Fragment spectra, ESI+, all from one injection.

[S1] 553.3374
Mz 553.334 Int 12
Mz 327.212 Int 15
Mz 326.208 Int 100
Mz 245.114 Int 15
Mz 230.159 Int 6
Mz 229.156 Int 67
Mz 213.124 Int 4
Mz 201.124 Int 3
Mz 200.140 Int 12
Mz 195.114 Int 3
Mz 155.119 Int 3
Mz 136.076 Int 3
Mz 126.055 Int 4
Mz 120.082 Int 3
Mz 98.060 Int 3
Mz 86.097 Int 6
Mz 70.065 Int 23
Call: [M+H]+ of C26H44N6O7; a weak lead is CCC(C)C(NC(=O)C(N)CC(N)=O)C(=O)N1CCCC1C(=O)N1CCCC1C(=O)NC(CC(C)C)C(=O)O or something close to it. Likely class: Polypeptides. Estimated probability 0.52. tR 288 s.
Peaks:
- 70.065 = C4H8N+
- 86.097 = C5H12N+
- 200.140 = C9H18N3O2+
- 229.156 = C11H21N2O3+
- 326.208 = C16H28N3O4+
- 553.334 = precursor
Possible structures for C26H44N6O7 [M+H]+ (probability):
- 0.24 CCC(C)C(NC(=O)C(N)CC(N)=O)C(=O)N1CCCC1C(=O)N1CCCC1C(=O)NC(CC(C)C)C(=O)O
- 0.05 CCC(C)C(NC(=O)C1CCCN1C(=O)C1CCCN1C(=O)C(NC(=O)C(N)CC(N)=O)C(C)CC)C(=O)O (in silico)
- 0.71 other

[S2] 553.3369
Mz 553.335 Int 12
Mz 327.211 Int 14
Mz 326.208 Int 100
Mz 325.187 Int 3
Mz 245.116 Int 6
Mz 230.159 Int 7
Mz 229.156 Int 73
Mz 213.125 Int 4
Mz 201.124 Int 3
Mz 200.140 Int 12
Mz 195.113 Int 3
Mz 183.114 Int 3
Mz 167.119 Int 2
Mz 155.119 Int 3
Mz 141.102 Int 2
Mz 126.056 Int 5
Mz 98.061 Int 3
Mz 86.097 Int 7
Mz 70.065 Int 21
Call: [M+H]+ of C26H44N6O7; a weak lead is CCC(C)C(NC(=O)C(N)CC(N)=O)C(=O)N1CCCC1C(=O)N1CCCC1C(=O)NC(CC(C)C)C(=O)O or something close to it. Estimated probability 0.53. tR 291 s.
Peaks:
- 70.065 = C4H8N+
- 86.097 = C5H12N+
- 126.056 = C6H8NO2+
- 200.140 = C9H18N3O2+
- 229.156 = C11H21N2O3+
- 326.208 = C16H28N3O4+
- 553.335 = precursor
Possible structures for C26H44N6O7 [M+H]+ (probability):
- 0.30 CCC(C)C(NC(=O)C(N)CC(N)=O)C(=O)N1CCCC1C(=O)N1CCCC1C(=O)NC(CC(C)C)C(=O)O
- 0.10 CCC(C)C(NC(=O)C1CCCN1C(=O)C1CCCN1C(=O)C(NC(=O)C(N)CC(N)=O)C(C)CC)C(=O)O (in silico)
- 0.60 other

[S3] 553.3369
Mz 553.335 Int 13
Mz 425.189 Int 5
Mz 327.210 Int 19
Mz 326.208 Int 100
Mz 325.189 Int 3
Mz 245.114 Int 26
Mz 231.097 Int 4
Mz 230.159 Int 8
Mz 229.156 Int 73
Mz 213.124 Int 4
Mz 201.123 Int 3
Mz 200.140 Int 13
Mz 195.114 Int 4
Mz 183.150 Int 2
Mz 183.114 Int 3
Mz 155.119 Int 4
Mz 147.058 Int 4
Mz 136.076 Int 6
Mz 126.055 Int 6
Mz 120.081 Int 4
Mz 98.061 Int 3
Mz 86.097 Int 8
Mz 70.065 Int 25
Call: [M+H]+ of C26H44N6O7; a weak lead is CCC(C)C(NC(=O)C(N)CC(N)=O)C(=O)N1CCCC1C(=O)N1CCCC1C(=O)NC(CC(C)C)C(=O)O or something close to it. Estimated probability 0.53. tR 285 s.
Peaks:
- 70.065 = C4H8N+
- 86.097 = C5H12N+
- 126.055 = C6H8NO2+
- 136.076 = C8H10NO+
- 200.140 = C9H18N3O2+
- 213.124 = C10H17N2O3+
- 229.156 = C11H21N2O3+
- 231.097 = C9H15N2O5+
- 326.208 = C16H28N3O4+
- 553.335 = precursor
Possible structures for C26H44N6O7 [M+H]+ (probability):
- 0.24 CCC(C)C(NC(=O)C(N)CC(N)=O)C(=O)N1CCCC1C(=O)N1CCCC1C(=O)NC(CC(C)C)C(=O)O
- 0.05 CCC(C)C(NC(=O)C1CCCN1C(=O)C1CCCN1C(=O)C(NC(=O)C(N)CC(N)=O)C(C)CC)C(=O)O (in silico)
- 0.71 other

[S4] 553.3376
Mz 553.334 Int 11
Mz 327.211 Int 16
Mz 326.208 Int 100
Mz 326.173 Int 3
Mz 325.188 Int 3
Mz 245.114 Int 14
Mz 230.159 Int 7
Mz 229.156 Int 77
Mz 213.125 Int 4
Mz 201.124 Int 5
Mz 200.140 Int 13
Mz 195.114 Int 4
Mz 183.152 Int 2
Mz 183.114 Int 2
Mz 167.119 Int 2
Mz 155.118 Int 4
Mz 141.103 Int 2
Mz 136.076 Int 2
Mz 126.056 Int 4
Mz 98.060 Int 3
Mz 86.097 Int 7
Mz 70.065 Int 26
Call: [M+H]+ of C26H44N6O7; a weak lead is CCC(C)C(NC(=O)C(N)CC(N)=O)C(=O)N1CCCC1C(=O)N1CCCC1C(=O)NC(CC(C)C)C(=O)O or something close to it. Estimated probability 0.53. tR 289 s.
Peaks:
- 70.065 = C4H8N+
- 86.097 = C5H12N+
- 126.056 = C6H8NO2+
- 155.118 = C8H15N2O+
- 200.140 = C9H18N3O2+
- 201.124 = C9H17N2O3+
- 229.156 = C11H21N2O3+
- 326.208 = C16H28N3O4+
- 553.334 = precursor
Possible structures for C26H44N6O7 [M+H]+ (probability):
- 0.30 CCC(C)C(NC(=O)C(N)CC(N)=O)C(=O)N1CCCC1C(=O)N1CCCC1C(=O)NC(CC(C)C)C(=O)O
- 0.10 CCC(C)C(NC(=O)C1CCCN1C(=O)C1CCCN1C(=O)C(NC(=O)C(N)CC(N)=O)C(C)CC)C(=O)O (in silico)
- 0.60 other

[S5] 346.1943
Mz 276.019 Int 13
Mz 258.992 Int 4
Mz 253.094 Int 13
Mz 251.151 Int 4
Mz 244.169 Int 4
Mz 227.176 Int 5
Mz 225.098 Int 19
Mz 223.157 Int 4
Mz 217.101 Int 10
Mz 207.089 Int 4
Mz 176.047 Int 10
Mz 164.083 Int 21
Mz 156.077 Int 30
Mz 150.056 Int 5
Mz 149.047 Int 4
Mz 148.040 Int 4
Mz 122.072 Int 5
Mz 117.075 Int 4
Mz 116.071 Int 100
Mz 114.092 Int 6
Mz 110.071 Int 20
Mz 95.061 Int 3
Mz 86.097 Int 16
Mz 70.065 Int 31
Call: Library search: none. Ranked ion formulas (unconfirmed): C19H25FN3O2+ 0.15. Fragments with one fitting formula: 116.071 C5H10NO2+, 86.097 C5H12N+, 70.065 C4H8N+. Often a marker: 86.097 (leucine or isoleucine immonium), 70.065 (proline immonium); isomers are possible. tR 308 s.

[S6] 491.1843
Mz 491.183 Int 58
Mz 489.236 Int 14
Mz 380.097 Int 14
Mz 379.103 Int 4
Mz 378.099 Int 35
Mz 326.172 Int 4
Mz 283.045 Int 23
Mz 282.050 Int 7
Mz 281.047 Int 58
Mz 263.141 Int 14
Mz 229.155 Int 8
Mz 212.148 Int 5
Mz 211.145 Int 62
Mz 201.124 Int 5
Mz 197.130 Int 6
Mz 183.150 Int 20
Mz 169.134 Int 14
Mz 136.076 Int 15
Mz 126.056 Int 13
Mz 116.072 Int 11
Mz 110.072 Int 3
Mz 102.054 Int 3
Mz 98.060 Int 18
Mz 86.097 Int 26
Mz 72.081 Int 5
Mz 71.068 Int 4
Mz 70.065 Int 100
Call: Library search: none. No formula scored well. Fragments with one fitting formula: 126.056 C6H8NO2+, 116.072 C5H10NO2+, 86.097 C5H12N+, 70.065 C4H8N+. Often a marker: 86.097 (leucine or isoleucine immonium), 70.065 (proline immonium); isomers are possible. tR 316 s.

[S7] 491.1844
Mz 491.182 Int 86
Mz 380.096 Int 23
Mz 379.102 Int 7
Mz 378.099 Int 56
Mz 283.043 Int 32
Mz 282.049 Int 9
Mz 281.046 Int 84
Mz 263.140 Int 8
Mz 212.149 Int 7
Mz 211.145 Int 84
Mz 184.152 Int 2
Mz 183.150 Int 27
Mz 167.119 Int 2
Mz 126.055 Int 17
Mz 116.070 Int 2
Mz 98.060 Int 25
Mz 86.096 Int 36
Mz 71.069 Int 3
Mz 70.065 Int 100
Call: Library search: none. No formula scored well. Fragments with one fitting formula: 86.096 C5H12N+, 70.065 C4H8N+. Often a marker: 86.096 (leucine or isoleucine immonium), 70.065 (proline immonium); isomers are possible. tR 302 s.

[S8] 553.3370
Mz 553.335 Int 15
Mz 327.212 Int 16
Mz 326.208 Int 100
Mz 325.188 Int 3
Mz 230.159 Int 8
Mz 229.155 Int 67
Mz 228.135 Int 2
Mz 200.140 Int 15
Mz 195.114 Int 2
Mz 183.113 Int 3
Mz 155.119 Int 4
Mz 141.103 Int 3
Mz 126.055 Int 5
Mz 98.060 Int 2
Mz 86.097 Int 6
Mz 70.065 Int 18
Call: [M+H]+ of C26H44N6O7; a weak lead is CCC(C)C(NC(=O)C(N)CC(N)=O)C(=O)N1CCCC1C(=O)N1CCCC1C(=O)NC(CC(C)C)C(=O)O or something close to it. Likely class: Polypeptides. Estimated probability 0.53. tR 302 s.
Peaks:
- 70.065 = C4H8N+
- 86.097 = C5H12N+
- 126.055 = C6H8NO2+
- 200.140 = C9H18N3O2+
- 229.155 = C11H21N2O3+
- 326.208 = C16H28N3O4+
- 553.335 = precursor
Possible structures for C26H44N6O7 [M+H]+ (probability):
- 0.30 CCC(C)C(NC(=O)C(N)CC(N)=O)C(=O)N1CCCC1C(=O)N1CCCC1C(=O)NC(CC(C)C)C(=O)O
- 0.10 CCC(C)C(NC(=O)C1CCCN1C(=O)C1CCCN1C(=O)C(NC(=O)C(N)CC(N)=O)C(C)CC)C(=O)O (in silico)
- 0.60 other

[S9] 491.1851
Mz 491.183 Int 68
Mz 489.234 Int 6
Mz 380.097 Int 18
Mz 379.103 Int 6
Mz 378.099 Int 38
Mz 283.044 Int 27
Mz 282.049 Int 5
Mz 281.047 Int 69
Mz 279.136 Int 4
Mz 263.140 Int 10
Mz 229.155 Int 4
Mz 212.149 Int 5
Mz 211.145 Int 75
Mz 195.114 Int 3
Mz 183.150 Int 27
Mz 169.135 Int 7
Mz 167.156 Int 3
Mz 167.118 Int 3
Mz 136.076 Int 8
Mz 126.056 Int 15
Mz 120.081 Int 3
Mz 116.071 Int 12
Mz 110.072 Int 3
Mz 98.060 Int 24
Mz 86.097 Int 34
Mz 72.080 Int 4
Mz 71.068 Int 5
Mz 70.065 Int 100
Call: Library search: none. No formula scored well. Fragments with one fitting formula: 169.135 C9H17N2O+, 126.056 C6H8NO2+, 116.071 C5H10NO2+, 86.097 C5H12N+, 70.065 C4H8N+. Often a marker: 86.097 (leucine or isoleucine immonium), 70.065 (proline immonium); isomers are possible. tR 314 s.

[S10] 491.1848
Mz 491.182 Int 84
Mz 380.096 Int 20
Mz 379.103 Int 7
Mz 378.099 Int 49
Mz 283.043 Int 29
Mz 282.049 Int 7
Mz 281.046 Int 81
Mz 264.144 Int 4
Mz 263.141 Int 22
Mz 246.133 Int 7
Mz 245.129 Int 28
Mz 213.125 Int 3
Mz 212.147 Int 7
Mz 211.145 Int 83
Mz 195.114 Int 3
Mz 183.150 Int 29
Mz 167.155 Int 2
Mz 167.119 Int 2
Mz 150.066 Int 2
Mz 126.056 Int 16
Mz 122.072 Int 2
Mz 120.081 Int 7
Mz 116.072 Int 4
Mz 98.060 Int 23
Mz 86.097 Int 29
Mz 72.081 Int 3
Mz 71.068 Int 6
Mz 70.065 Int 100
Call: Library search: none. No formula scored well. Fragments with one fitting formula: 120.081 C8H10N+, 86.097 C5H12N+, 70.065 C4H8N+. Often a marker: 86.097 (leucine or isoleucine immonium), 70.065 (proline immonium); isomers are possible. tR 286 s.

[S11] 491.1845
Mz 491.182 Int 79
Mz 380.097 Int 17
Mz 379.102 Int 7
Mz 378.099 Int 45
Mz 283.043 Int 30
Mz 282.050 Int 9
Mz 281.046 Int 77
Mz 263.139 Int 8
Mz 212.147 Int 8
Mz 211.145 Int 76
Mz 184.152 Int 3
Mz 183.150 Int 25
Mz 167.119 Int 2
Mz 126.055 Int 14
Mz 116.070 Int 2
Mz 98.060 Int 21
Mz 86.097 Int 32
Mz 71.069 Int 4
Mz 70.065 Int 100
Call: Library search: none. No formula scored well. Fragments with one fitting formula: 86.097 C5H12N+, 70.065 C4H8N+. Often a marker: 86.097 (leucine or isoleucine immonium), 70.065 (proline immonium); isomers are possible. tR 301 s.

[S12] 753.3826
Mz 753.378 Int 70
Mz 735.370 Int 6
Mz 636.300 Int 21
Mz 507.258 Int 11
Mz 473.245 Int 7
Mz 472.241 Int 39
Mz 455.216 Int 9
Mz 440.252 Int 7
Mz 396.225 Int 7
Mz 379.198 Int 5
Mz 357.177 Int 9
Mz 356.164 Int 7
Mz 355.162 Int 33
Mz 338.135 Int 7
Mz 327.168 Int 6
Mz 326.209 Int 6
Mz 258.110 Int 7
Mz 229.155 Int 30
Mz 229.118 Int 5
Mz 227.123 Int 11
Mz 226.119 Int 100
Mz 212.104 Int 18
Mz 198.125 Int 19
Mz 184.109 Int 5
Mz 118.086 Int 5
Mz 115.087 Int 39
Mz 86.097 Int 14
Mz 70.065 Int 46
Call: Ion C33H53N8O12+, likely [M+H]+ of C33H52N8O12; structure open. Estimated probability 0.90. tR 308 s.
Peaks:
- 70.065 = C4H8N+
- 86.097 = C5H12N+
- 115.087 = C5H11N2O+
- 118.086 = C5H12NO2+
- 184.109 = C8H14N3O2+
- 198.125 = C9H16N3O2+
- 212.104 = C9H14N3O3+
- 226.119 = C10H16N3O3+
- 229.155 = C11H21N2O3+
- 735.370 = C33H51N8O11+
- 753.378 = precursor

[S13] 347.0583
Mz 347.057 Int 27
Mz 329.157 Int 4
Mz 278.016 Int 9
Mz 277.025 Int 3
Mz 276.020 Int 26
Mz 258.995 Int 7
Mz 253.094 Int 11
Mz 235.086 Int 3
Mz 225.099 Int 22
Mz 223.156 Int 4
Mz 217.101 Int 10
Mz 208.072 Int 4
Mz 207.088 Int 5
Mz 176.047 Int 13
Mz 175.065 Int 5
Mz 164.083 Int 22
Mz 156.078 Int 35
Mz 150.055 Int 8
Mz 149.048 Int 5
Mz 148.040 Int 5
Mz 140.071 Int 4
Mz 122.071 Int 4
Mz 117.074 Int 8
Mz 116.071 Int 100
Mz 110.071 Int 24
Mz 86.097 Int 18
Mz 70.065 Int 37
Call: Best ion formula, uncertain: C14H17Cl2N2O4+. This scan alone may not settle the call. Estimated probability 0.70. tR 316 s.
Peaks:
- 70.065 = C4H8N+
- 86.097 = C5H12N+
- 116.071 = C5H10NO2+
- 148.040 = C8H6NO2+
- 149.048 = C5H10ClN2O+
- 150.055 = C8H8NO2+
- 175.065 = C7H12ClN2O+
- 176.047 = C7H11ClNO2+
- 225.099 = C11H15NO4+•
- 258.995 = C11H9Cl2O3+
- 276.020 = C11H12Cl2NO3+
- 347.057 = precursor
Possible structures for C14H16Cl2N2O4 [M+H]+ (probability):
- 0.15 CC(N)C(=O)NC1c2cccc(O)c2C(=O)OC1(C)C(Cl)Cl
- 0.85 other

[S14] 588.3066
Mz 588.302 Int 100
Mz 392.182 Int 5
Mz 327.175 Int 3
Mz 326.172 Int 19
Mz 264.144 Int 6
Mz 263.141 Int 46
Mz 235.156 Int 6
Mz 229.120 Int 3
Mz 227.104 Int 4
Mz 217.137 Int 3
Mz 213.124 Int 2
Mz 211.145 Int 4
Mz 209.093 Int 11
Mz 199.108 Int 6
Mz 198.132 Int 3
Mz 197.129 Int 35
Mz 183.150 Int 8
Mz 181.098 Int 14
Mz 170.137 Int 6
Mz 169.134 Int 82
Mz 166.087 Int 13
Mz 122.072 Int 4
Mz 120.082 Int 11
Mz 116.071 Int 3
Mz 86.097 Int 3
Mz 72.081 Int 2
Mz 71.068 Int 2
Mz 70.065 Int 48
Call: [M+H]+ of C29H41N5O8; a weak lead is CC(C)C(NC(=O)C1CCCN1)C(=O)NC(CCC(=O)O)C(=O)N1CCCC1C(=O)NC(Cc1ccccc1)C(=O)O or something close to it. Estimated probability 0.51. tR 287 s.
Peaks:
- 70.065 = C4H8N+
- 116.071 = C5H10NO2+
- 120.082 = C8H10N+
- 122.072 = C6H8N3+
- 166.087 = C9H12NO2+
- 169.134 = C9H17N2O+
- 181.098 = C9H13N2O2+
- 183.150 = C10H19N2O+
- 197.129 = C10H17N2O2+
- 199.108 = C9H15N2O3+
- 209.093 = C10H13N2O3+
- 211.145 = C11H19N2O2+
- 227.104 = C10H15N2O4+
- 263.141 = C14H19N2O3+
- 326.172 = C15H24N3O5+
- 392.182 = C19H26N3O6+
- 588.302 = precursor
Possible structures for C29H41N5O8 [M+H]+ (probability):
- 0.51 CC(C)C(NC(=O)C1CCCN1)C(=O)NC(CCC(=O)O)C(=O)N1CCCC1C(=O)NC(Cc1ccccc1)C(=O)O
- 0.49 other

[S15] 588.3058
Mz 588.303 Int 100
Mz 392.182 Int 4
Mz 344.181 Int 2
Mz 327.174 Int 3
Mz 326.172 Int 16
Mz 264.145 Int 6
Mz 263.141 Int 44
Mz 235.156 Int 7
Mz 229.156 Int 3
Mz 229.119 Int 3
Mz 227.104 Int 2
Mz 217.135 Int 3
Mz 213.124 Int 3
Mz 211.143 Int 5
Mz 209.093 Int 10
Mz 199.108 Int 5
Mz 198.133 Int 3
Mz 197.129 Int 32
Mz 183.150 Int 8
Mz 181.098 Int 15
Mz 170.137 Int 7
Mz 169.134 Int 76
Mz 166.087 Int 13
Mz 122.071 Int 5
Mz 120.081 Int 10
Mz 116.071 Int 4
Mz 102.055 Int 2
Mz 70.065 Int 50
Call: [M+H]+ of C29H41N5O8; a weak lead is CC(C)C(NC(=O)C1CCCN1)C(=O)NC(CCC(=O)O)C(=O)N1CCCC1C(=O)NC(Cc1ccccc1)C(=O)O or something close to it. Estimated probability 0.51. tR 288 s.
Peaks:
- 70.065 = C4H8N+
- 116.071 = C5H10NO2+
- 120.081 = C8H10N+
- 122.071 = C6H8N3+
- 166.087 = C9H12NO2+
- 169.134 = C9H17N2O+
- 181.098 = C9H13N2O2+
- 183.150 = C10H19N2O+
- 197.129 = C10H17N2O2+
- 199.108 = C9H15N2O3+
- 209.093 = C10H13N2O3+
- 213.124 = C10H17N2O3+
- 217.135 = C13H17N2O+
- 229.119 = C10H17N2O4+
- 263.141 = C14H19N2O3+
- 326.172 = C15H24N3O5+
- 392.182 = C19H26N3O6+
- 588.303 = precursor
Possible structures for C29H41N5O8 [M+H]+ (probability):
- 0.51 CC(C)C(NC(=O)C1CCCN1)C(=O)NC(CCC(=O)O)C(=O)N1CCCC1C(=O)NC(Cc1ccccc1)C(=O)O
- 0.49 other

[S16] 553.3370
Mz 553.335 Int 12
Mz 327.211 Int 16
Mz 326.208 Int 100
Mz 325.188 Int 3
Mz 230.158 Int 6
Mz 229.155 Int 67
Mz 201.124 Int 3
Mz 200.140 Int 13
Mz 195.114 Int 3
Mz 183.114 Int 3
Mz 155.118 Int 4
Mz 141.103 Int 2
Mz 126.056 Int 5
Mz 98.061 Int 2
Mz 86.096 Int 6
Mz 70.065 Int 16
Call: [M+H]+ of C26H44N6O7; a weak lead is CCC(C)C(NC(=O)C(N)CC(N)=O)C(=O)N1CCCC1C(=O)N1CCCC1C(=O)NC(CC(C)C)C(=O)O or something close to it. Likely class: Polypeptides. Estimated probability 0.53. tR 303 s.
Peaks:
- 70.065 = C4H8N+
- 86.096 = C5H12N+
- 126.056 = C6H8NO2+
- 200.140 = C9H18N3O2+
- 229.155 = C11H21N2O3+
- 326.208 = C16H28N3O4+
- 553.335 = precursor
Possible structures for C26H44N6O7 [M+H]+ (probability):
- 0.30 CCC(C)C(NC(=O)C(N)CC(N)=O)C(=O)N1CCCC1C(=O)N1CCCC1C(=O)NC(CC(C)C)C(=O)O
- 0.10 CCC(C)C(NC(=O)C1CCCN1C(=O)C1CCCN1C(=O)C(NC(=O)C(N)CC(N)=O)C(C)CC)C(=O)O (in silico)
- 0.60 other

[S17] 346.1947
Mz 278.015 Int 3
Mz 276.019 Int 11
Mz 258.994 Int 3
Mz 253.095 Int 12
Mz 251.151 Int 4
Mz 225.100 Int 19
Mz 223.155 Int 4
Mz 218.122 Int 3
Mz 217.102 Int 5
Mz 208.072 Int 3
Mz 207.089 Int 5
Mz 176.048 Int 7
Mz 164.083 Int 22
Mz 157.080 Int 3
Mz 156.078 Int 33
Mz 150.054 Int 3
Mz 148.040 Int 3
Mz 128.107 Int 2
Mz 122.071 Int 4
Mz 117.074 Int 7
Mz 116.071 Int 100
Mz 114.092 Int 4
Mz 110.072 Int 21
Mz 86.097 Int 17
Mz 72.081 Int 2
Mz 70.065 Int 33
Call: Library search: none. No formula scored well. Fragments with one fitting formula: 116.071 C5H10NO2+, 86.097 C5H12N+, 70.065 C4H8N+. Often a marker: 86.097 (leucine or isoleucine immonium), 70.065 (proline immonium); isomers are possible. tR 309 s.

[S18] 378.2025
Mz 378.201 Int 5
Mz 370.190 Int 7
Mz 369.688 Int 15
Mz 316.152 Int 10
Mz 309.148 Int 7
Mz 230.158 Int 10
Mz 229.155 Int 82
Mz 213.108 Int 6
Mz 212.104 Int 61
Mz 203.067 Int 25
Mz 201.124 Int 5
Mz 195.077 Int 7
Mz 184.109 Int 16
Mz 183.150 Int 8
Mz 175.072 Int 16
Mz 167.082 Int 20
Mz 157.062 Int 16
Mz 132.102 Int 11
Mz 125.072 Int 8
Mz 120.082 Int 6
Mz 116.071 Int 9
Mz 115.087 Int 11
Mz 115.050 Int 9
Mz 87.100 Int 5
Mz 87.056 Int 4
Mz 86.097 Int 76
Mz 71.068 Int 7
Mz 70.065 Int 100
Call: Best ion formula, uncertain: C19H28N3O5+. This spectrum alone may not be enough to confirm it. Estimated probability 0.70. tR 303 s.
Peaks:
- 70.065 = C4H8N+
- 86.097 = C5H12N+
- 87.056 = C3H7N2O+
- 115.050 = C4H7N2O2+
- 115.087 = C5H11N2O+
- 116.071 = C5H10NO2+
- 120.082 = C8H10N+
- 125.072 = C6H9N2O+
- 132.102 = C6H14NO2+
- 157.062 = C6H9N2O3+
- 167.082 = C8H11N2O2+
- 175.072 = C6H11N2O4+
- 183.150 = C10H19N2O+
- 184.109 = C8H14N3O2+
- 195.077 = C9H11N2O3+
- 201.124 = C9H17N2O3+
- 203.067 = C7H11N2O5+
- 212.104 = C9H14N3O3+
- 229.155 = C11H21N2O3+
- 378.201 = precursor
Possible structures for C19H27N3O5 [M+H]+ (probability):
- 0.46 Tyr-Pro-Val, CC(C)C(NC(=O)C1CCCN1C(=O)C(N)Cc1ccc(O)cc1)C(=O)O
- 0.54 other

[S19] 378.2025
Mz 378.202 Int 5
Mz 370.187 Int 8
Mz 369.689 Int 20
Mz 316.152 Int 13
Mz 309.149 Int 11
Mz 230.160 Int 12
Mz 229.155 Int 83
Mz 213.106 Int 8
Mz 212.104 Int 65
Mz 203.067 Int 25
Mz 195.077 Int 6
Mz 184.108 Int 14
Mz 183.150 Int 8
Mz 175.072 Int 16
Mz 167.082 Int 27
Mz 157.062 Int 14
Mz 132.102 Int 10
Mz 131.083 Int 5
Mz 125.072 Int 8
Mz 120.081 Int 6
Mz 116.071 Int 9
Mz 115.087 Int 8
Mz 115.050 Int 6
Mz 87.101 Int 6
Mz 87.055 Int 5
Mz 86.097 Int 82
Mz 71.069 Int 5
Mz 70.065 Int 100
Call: Best ion formula, uncertain: C19H28N3O5+. This spectrum alone may not be enough to confirm it. Estimated probability 0.67. tR 301 s.
Peaks:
- 70.065 = C4H8N+
- 86.097 = C5H12N+
- 87.055 = C3H7N2O+
- 115.050 = C4H7N2O2+
- 115.087 = C5H11N2O+
- 116.071 = C5H10NO2+
- 120.081 = C8H10N+
- 125.072 = C6H9N2O+
- 131.083 = C5H11N2O2+
- 132.102 = C6H14NO2+
- 157.062 = C6H9N2O3+
- 167.082 = C8H11N2O2+
- 175.072 = C6H11N2O4+
- 183.150 = C10H19N2O+
- 184.108 = C8H14N3O2+
- 195.077 = C9H11N2O3+
- 203.067 = C7H11N2O5+
- 212.104 = C9H14N3O3+
- 229.155 = C11H21N2O3+
- 309.149 = C18H19N3O2+•
- 378.202 = precursor
Possible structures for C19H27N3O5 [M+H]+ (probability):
- 0.46 Tyr-Pro-Val, CC(C)C(NC(=O)C1CCCN1C(=O)C(N)Cc1ccc(O)cc1)C(=O)O
- 0.54 other

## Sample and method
Sample origin: Burkholderia thailandensis
Acquired on: impact II
Study design: Reference dataset of bacterial culture extracts contributed to the microbeMASST library. It includes Burkholderia thailandensis isolates grown in culture and Vibrio coralliilyticus and Pseudoalteromonas strains isolated from coral. Culture medium blanks are included.
Run details: extract: ethyl acetate (100%); material: bacterial culture extract
Repository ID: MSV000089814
